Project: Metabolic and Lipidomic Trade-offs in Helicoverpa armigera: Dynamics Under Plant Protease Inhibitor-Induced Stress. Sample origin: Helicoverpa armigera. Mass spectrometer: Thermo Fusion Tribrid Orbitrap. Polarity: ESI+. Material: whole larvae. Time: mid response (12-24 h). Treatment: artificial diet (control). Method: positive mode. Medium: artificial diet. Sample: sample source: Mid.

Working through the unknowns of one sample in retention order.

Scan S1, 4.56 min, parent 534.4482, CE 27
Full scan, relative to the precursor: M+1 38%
219.173; 1157 = C15H23O+ / 256.262; 4065 = C16H34NO+ / 305.209; 222 = C19H29O3+ / 534.448; 9999 = C33H60NO4+ precursor
Call: Tentative composition C33H60NO4+. Likely class: Fatty Acyls. (p = 0.86).
Ranked candidates for C33H59NO4 [M+H]+: CCCCCCCCCCCCN(CCO)CCOC(=O)CCc1cc(C(C)(C)C)c(O)c(C(C)(C)C)c1 (in silico) 0.10; something else 0.90

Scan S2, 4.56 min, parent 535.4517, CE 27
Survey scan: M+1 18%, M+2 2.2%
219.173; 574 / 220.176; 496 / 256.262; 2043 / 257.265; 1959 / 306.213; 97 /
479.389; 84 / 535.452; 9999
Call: Tentative composition C33H60NO4+. The selected precursor is its M+1 isotope peak. (p = 0.80)

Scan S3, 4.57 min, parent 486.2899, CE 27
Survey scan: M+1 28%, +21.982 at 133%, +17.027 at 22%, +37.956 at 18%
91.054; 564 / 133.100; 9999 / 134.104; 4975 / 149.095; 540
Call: [M+H]+ of C29H40O6; best candidate, uncertain: CCCc1ccc(C2OC(C(O)CO)C3OC(c4ccc(CCC)cc4)OC(CCC)C3O2)cc1. The selected precursor is its M+1 isotope peak. (p = 0.61)

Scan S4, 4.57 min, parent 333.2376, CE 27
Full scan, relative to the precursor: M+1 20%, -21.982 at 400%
85.101; 2514 = C6H13+ / 89.059; 1175 / 117.090; 387 = C6H13O2+ / 135.002; 547 / 147.080; 308 = C10H11O+ /
151.096; 335 / 333.238; 9999 = C19H34NaO3+ precursor
Call: Tentative composition C19H34NaO3+. Another ion of the same compound would help confirm this. (p = 0.86)

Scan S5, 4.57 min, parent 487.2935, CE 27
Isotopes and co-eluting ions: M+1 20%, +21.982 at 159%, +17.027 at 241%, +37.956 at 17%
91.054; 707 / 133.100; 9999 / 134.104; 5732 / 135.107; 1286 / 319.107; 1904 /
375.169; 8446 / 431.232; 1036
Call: Low-mass fragments fit 133.100 C10H13+, 91.054 C7H7+.

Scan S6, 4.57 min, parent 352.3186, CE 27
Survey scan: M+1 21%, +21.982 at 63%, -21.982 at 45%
81.069; 7602 = C6H9+ / 82.012; 965 / 83.085; 2433 = C6H11+ / 90.976; 1124 / 95.085; 9999 = C7H11+ /
97.101; 2595 = C7H13+ / 107.085; 2137 = C8H11+ / 109.101; 7123 = C8H13+ / 121.101; 2571 = C9H13+ / 123.116; 4638 = C9H15+ /
129.835; 887 / 133.101; 1443 = C10H13+ / 135.116; 2219 = C10H15+ / 137.132; 2300 = C10H17+ / 147.116; 1257 = C11H15+ /
149.132; 1465 = C11H17+ / 151.147; 998 = C11H19+ / 161.131; 1345 = C12H17+ / 163.147; 1143 = C12H19+ / 173.132; 1576 = C13H17+ /
175.148; 891 = C13H19+ / 179.143; 1082 = C12H19O+ / 209.153; 1208 = C13H21O2+ / 307.297; 1614 = C21H39O+ (CH3NO lost) / 311.998; 961 /
317.283; 3413 = C22H37O+ (H2O + NH3 lost) / 335.292; 9906 = C22H39O2+ (NH3 lost) / 352.319; 2013 = C22H42NO2+ precursor
Call: A weak lead: FA 22:3, C22H38O2, [M+NH4]+. (p = 0.54)

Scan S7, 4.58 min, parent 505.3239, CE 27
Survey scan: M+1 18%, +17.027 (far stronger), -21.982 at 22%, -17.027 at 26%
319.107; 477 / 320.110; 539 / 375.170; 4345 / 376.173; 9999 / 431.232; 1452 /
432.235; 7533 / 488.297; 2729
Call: Tentative composition C29H47NO4P+. The selected precursor is its M+1 isotope peak.

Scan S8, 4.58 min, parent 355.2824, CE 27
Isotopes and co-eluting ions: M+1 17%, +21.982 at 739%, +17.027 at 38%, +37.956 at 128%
81.070; 6733 = C6H9+ / 83.085; 4160 = C6H11+ / 93.069; 2381 = C7H9+ / 95.085; 9496 = C7H11+ / 97.101; 3979 = C7H13+ /
105.069; 1817 = C8H9+ / 107.085; 2527 = C8H11+ / 109.101; 8124 = C8H13+ / 111.116; 1193 = C8H15+ / 119.085; 2751 = C9H11+ /
121.100; 5351 = C9H13+ / 123.116; 4938 = C9H15+ / 133.100; 3425 = C10H13+ / 135.116; 4245 = C10H15+ / 137.132; 2206 = C10H17+ /
147.116; 2866 = C11H15+ / 149.132; 3435 = C11H17+ / 151.147; 1105 = C11H19+ / 161.131; 4611 = C12H17+ / 163.147; 3408 = C12H19+ /
165.163; 1575 = C12H21+ / 175.147; 3457 = C13H19+ / 189.163; 1079 = C14H21+ / 245.225; 9999 = C18H29+ / 263.235; 7948 = C18H31O+ (C3H8O3 lost) /
337.272; 4074 = C21H37O3+ (H2O lost) / 337.328; 1249 / 355.279; 4047 = C21H39O4+ precursor
Call: C21H39O4+; most likely C21H38O4 as [M+H]+. No structure assigned. (p = 0.95)

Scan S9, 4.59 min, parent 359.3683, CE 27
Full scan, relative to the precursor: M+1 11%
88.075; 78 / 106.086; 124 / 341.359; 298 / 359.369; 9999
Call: Tentative composition C22H48NO2+. The selected precursor is its M+1 isotope peak.

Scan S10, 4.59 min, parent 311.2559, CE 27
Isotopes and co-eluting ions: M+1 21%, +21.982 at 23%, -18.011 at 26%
81.070; 6362 = C6H9+ / 83.085; 1788 = C6H11+ / 93.069; 1986 = C7H9+ / 95.085; 7690 = C7H11+ / 97.101; 1825 = C7H13+ /
99.080; 9999 = C6H11O+ / 105.069; 1389 = C8H9+ / 107.085; 2605 = C8H11+ / 109.101; 3659 = C8H13+ / 119.085; 1442 = C9H11+ /
121.101; 3391 = C9H13+ / 123.116; 2373 = C9H15+ / 125.095; 1413 = C8H13O+ / 131.085; 1629 = C10H11+ / 135.116; 3798 = C10H15+ /
137.132; 1538 = C10H17+ / 147.116; 9438 = C11H15+ / 149.132; 1388 = C11H17+ / 153.126; 3278 = C10H17O+ / 163.111; 1599 = C11H15O+ /
163.147; 2475 = C12H19+ / 165.126; 2629 = C11H17O+ / 173.131; 2182 / 181.158; 2201 = C12H21O+ / 209.116; 1594 /
243.209; 3137 = C18H27+ (CH8O3 lost) / 261.219; 2663 = C18H29O+ (CH6O2 lost) / 279.230; 4819 = C18H31O2+ (CH4O lost)
Call: A weak lead: FA 18:2;O methyl ester, C19H34O3, [M+H]+. (p = 0.52)

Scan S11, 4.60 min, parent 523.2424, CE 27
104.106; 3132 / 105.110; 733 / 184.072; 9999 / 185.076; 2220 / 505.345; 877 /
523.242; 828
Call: Low-mass fragments fit 104.106 C5H14NO+. Ranked ion formulas (unconfirmed): C27H36N2NaO7+ (75% of fragment height). The spectrum may be mixed.

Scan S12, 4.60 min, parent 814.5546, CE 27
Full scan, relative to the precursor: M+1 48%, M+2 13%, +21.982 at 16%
184.072; 9999 = C5H15NO4P+ / 778.533; 445 = C44H77NO8P+ (2 H2O lost)
Call: Tentative composition C44H81NO10P+. (p = 0.82).
Ranked candidates: p-isopgf2-pc, CCCCCCCCCCCCCCCC(=O)OCC(COP(=O)([O-])OCC[N+](C)(C)C)OC(=O)CCCC=CCC1C(O)CC(O)C1C=CC(O)CCCCC as [M+H-H2O]+ 0.20; CCC=CCC(O)C=CC1C2CC(OO2)C1CC=CCCCC(=O)OC(COCCCCCCCCCCCCCCCC)COP(=O)([O-])OCC[N+](C)(C)C as [M+H]+ 0.03; something else 0.77

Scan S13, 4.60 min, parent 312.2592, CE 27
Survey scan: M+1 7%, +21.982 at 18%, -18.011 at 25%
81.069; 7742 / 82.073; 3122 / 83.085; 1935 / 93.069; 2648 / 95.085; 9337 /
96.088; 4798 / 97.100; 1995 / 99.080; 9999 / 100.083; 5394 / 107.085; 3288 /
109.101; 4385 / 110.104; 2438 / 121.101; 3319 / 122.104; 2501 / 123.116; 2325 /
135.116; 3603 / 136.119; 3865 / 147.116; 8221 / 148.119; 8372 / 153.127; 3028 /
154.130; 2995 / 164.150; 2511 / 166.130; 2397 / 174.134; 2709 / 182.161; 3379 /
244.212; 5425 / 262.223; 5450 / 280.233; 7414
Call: Tentative composition C19H35O3+. The selected precursor is its M+1 isotope peak.

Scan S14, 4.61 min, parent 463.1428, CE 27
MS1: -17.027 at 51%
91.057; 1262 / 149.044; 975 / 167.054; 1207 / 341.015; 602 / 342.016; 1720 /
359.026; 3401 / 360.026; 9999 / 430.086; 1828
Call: Likely siloxane background ion. This scan alone may not settle the call. (p = 0.93)

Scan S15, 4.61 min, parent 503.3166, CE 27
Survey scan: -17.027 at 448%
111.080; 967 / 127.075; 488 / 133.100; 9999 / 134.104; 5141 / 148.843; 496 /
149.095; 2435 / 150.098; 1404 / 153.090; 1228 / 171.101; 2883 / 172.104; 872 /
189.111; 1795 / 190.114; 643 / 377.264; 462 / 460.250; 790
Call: [M+NH4]+ of C29H40O6, probably CCCc1ccc(C2OC(C(O)CO)C3OC(c4ccc(CCC)cc4)OC(CCC)C3O2)cc1. The selected precursor is its M+1 isotope peak. (p = 0.72)

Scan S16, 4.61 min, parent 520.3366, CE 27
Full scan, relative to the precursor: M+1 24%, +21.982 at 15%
104.106; 926 = C5H14NO+ / 184.072; 9999 = C5H15NO4P+
Call: A weak lead: LPC 18:2, C26H50NO7P, [M+H]+. (p = 0.66)

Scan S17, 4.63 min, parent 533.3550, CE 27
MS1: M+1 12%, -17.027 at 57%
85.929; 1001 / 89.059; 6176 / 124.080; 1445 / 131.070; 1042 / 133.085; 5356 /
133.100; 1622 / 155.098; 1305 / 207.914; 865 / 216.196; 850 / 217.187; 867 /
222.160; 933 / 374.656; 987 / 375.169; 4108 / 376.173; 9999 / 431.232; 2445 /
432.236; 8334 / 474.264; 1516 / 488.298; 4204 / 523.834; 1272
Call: Low-mass fragments fit 133.100 C10H13+, 131.070 C6H11O3+, 89.059 C4H9O2+.

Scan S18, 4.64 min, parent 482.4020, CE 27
89.059; 8421 / 107.908; 400 / 114.973; 408 / 133.085; 9999 / 177.111; 3309 /
195.121; 848 = C8H19O5+ / 197.225; 448 = C14H29+ / 200.008; 406 / 239.148; 927 = C10H23O6+ / 273.342; 454 /
279.195; 456 / 283.173; 6152 = C12H27O7+ / 298.122; 451 / 310.308; 1008 / 341.294; 1443
Call: C25H56NO7+; most likely C25H52O7 as [M+NH4]+. No structure assigned. (p = 0.80) The spectrum may be mixed.
Ranked candidates for C25H52O7 [M+NH4]+: CCCCCCCCCCCCCOCCOCCOCCOCCOCCOCCO 0.13; CCCCCCCCCCCC(C)OCCOCCOCCOCCOCCOCCO (in silico) 0.07; something else 0.80

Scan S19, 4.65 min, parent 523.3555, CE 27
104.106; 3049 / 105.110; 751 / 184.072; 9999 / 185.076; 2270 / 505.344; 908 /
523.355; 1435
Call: Tentative composition C26H53NO7P+. The selected precursor is its M+1 isotope peak. (p = 0.89) The spectrum may be mixed.
